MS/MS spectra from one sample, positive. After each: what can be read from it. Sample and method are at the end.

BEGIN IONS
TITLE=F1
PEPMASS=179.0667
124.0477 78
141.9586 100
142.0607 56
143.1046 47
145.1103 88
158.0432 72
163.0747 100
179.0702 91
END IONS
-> Best ion formula, uncertain: C8H12NaO3+. Another ion of the same compound would help confirm this. Much of the strong signal is not assigned to this ion. Eluted at 1.6 min.

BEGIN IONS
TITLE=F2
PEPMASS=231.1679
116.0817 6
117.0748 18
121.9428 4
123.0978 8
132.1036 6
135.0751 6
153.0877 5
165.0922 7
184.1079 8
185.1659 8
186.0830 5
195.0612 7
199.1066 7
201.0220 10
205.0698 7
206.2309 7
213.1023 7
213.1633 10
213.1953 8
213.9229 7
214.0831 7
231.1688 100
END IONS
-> Best ion formula, uncertain: C11H23N2O3+. A better scan would help confirm this. Eluted at 1.7 min.

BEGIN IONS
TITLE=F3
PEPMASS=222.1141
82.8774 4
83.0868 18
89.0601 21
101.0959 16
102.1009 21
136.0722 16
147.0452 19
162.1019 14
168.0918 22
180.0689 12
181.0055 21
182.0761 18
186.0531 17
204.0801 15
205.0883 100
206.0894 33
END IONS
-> Losses from the precursor: NH3 to 205.0883, C3H6 to 180.0689. By mass alone: 89.0601 C4H9O2+, 83.0868 C6H11+. Often a marker: 89.0601 (polyethylene glycol unit); isomers are possible. Eluted at 1.7 min.

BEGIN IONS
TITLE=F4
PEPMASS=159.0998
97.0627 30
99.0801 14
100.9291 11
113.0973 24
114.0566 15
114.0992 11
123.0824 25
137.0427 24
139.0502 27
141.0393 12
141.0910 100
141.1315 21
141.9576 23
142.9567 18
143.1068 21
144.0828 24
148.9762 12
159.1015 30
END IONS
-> Best ion formula, uncertain: C8H15O3+. Eluted at 1.7 min.

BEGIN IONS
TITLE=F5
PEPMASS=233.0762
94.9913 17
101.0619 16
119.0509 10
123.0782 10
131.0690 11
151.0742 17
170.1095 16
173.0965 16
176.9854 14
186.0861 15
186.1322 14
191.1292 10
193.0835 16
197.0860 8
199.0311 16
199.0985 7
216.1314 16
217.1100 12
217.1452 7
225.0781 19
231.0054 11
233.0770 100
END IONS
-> Best ion formula, uncertain: C11H14NaO4+. Another ion of the same compound would help confirm this. Eluted at 1.8 min.

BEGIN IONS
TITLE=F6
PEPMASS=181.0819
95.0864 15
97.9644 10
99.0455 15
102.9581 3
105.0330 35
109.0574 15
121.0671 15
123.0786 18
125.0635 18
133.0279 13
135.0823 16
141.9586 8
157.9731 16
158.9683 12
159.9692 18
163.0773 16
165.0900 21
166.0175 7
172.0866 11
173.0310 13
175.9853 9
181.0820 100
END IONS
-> Best ion formula, uncertain: C8H14NaO3+. Another ion of the same compound would help confirm this. Eluted at 1.9 min.

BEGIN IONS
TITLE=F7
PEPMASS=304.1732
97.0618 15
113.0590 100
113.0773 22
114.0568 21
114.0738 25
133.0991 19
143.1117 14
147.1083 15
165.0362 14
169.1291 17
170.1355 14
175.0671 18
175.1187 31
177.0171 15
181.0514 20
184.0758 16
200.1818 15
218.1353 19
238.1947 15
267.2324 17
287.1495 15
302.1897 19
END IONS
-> Losses from the precursor: NH3 to 287.1495. By mass alone: 114.0568 C5H8NO2+. Eluted at 1.9 min.

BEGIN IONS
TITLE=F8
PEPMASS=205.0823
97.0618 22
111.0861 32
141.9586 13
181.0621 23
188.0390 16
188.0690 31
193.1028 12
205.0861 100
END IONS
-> Best ion formula, uncertain: C10H14NaO3+. Another ion of the same compound would help confirm this. Eluted at 1.9 min.

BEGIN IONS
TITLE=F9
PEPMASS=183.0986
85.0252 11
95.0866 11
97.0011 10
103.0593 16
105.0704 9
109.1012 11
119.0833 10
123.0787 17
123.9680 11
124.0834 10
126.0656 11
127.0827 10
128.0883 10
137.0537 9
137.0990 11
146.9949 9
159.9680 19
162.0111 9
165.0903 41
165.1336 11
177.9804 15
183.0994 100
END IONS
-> Best ion formula, uncertain: C6H11N6O+. A better scan would help confirm this. Eluted at 1.9 min.

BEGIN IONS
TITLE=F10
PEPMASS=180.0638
105.0340 100 C7H5O+
106.0382 30
110.9603 11
120.0679 11
123.0474 11
123.0827 13
129.0977 12
147.0674 10
163.0367 8
END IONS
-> The ion is C9H10NO3+. Likely class: Benzene and substituted derivatives. A better scan would help confirm this. Eluted at 1.9 min.

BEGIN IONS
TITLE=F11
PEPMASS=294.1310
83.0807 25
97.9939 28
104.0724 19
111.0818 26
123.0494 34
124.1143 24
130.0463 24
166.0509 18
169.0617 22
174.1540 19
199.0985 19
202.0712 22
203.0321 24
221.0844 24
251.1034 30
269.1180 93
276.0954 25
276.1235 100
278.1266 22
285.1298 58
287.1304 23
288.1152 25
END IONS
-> Best ion formula, uncertain: C15H20NO5+. A better scan would help confirm this. Much of the strong signal is not assigned to this ion. Eluted at 2.0 min.

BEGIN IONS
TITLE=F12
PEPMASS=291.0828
93.0312 8
123.0430 43 C7H7O2+
127.0733 8
130.0516 10
139.0387 100 C7H7O3+
147.0444 13 C9H7O2+
150.0670 8
151.0371 17
153.0556 10 C8H9O3+
161.0588 16 C10H9O2+
163.0426 9
165.0521 34
177.0536 8 C10H9O3+
179.0712 17 C10H11O3+
189.0540 11 C11H9O3+
207.0638 9 C11H11O4+
208.0666 13
233.0798 9 C13H13O4+
249.0635 11
251.0569 9 C12H11O6+
273.0672 8
291.0849 78 precursor
END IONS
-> The ion is C15H15O6+. A better scan would help confirm this. Eluted at 2.0 min.
Ranked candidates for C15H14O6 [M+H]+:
- 0.20 epicatechin, Oc1cc(O)c2c(c1)OC(c1ccc(O)c(O)c1)C(O)C2
- 0.04 3`,4,4`,5,7-Pentahydroxyflavan, Oc1cc(O)c2c(c1)OC(c1ccc(O)c(O)c1)CC2O
- 0.03 2-(2,3-dihydroxyphenyl)-3,4-dihydro-2H-chromene-3,5,7-triol, Oc1cc(O)c2c(c1)OC(c1cccc(O)c1O)C(O)C2
- 0.73 other

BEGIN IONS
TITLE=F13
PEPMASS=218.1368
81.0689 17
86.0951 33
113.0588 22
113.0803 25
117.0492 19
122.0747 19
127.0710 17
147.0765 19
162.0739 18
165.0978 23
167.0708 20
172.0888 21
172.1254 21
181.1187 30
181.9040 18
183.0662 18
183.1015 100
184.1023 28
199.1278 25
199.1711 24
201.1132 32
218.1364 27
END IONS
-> Best ion formula, uncertain: C10H20NO4+. Eluted at 2.0 min.

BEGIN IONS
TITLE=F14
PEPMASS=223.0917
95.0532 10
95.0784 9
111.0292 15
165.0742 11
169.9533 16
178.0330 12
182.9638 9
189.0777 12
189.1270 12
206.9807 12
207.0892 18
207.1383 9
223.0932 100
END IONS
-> Best ion formula, uncertain: C10H16NaO4+. A better scan would help confirm this. Much of the strong signal is not assigned to this ion. Eluted at 2.1 min.

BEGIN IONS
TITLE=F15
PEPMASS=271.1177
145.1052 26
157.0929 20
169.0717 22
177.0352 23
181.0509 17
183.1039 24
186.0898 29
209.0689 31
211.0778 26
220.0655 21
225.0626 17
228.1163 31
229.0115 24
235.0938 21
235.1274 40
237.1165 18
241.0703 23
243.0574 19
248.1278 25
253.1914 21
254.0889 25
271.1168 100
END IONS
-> Best ion formula, uncertain: C13H19O6+. The call may need more than this one scan. Much of the strong signal is not assigned to this ion. Eluted at 2.1 min.

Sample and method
Source: Homo sapiens
Acquired on: maXis
Study design: Healthy volunteers wore silver-threaded (X-Static) and non-silver T-shirts in alternating phases over about 11 weeks. Skin swabs from armpits, chest and back, plus shirt swabs, were profiled by LC-MS/MS to see how silver clothing changes skin chemistry and microbiome.
Preparation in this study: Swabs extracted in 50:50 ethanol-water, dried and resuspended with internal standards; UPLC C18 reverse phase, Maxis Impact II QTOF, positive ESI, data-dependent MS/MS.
Material: skin swab, armpit
Method: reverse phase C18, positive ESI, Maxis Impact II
Clinical group: healthy
Time: Week 3
Study: Lululemon clothes study
Keywords: clothes, beauty
MassIVE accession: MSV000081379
